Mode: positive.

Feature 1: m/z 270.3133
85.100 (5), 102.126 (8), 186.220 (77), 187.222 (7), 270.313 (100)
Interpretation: The ion is C18H40N+. A better scan would help confirm this. Observed at 5.9 min.

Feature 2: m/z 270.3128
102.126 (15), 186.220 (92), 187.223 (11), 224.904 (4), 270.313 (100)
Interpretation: The ion is C18H40N+. A better scan would help confirm this. Observed at 6.0 min.

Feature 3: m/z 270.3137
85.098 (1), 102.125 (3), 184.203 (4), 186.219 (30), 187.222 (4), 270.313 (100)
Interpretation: Best ion formula, uncertain: C18H40N+. A better scan would help confirm this. Observed at 6.1 min.

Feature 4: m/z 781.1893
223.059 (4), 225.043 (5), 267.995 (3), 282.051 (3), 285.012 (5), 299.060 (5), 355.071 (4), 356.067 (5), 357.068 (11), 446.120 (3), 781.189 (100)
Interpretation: Likely siloxane background ion. A better scan would help confirm this. Observed at 10.1 min.

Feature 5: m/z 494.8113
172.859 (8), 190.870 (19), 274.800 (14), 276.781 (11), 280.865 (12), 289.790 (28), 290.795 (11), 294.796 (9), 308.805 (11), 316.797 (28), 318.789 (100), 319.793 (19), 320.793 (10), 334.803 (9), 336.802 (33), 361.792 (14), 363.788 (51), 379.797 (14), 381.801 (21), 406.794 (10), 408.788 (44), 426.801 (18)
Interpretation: Likely inorganic or metal-containing ion. Observed at 10.8 min.

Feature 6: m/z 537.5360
129.984 (3), 135.002 (4), 262.849 (3), 281.292 (19), 282.278 (100, C18H36NO+), 283.282 (18), 299.304 (20, C18H39N2O+), 300.307 (8), 307.794 (5), 318.792 (14), 336.805 (4), 363.788 (16), 381.797 (11), 408.785 (15), 426.799 (7), 453.786 (5), 471.797 (5), 537.529 (3)
Interpretation: Tentatively N-[2-(hexadecanoylamino)ethyl]hexadecanamide, CCCCCCCCCCCCCCCC(=O)NCCNC(=O)CCCCCCCCCCCCCCC or a related isomer (C34H68N2O2, [M+H]+). Likely class: Fatty Acyls. A better scan would help confirm this. Observed at 11.4 min.
Chance of each structure for C34H68N2O2 [M+H]+: N-[2-(hexadecanoylamino)ethyl]hexadecanamide, CCCCCCCCCCCCCCCC(=O)NCCNC(=O)CCCCCCCCCCCCCCC 0.59; other 0.41

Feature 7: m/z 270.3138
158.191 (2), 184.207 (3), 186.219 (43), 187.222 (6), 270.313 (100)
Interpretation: The ion is C18H40N+. A better scan would help confirm this. Observed at 12.1 min.

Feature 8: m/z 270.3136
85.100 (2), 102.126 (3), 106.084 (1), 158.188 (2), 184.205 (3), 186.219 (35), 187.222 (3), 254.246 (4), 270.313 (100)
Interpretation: The ion is C18H40N+. A better scan would help confirm this. Observed at 12.2 min.

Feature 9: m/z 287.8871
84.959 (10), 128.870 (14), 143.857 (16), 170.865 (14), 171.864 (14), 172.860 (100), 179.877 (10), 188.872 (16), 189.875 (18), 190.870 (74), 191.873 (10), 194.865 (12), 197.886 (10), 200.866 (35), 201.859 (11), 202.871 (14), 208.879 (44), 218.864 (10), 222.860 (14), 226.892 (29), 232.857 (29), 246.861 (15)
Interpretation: Likely inorganic or metal-containing ion. Observed at 12.3 min.

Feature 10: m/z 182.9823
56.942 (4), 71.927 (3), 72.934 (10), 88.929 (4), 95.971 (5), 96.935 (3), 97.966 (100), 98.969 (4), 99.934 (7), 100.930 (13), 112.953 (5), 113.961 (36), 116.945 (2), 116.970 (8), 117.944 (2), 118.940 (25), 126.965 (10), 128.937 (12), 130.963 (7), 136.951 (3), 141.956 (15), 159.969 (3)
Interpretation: Likely inorganic or metal-containing ion. Observed at 12.4 min.

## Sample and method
Instrument: maXis
Study design: Pregnant participants took a probiotic supplement intended to promote a vaginal microbiome associated with lower risk of spontaneous preterm birth. Vaginal swabs, rectal swabs and urine were collected before and after supplementation and profiled by untargeted LC-MS/MS.
Run type: blank
Method: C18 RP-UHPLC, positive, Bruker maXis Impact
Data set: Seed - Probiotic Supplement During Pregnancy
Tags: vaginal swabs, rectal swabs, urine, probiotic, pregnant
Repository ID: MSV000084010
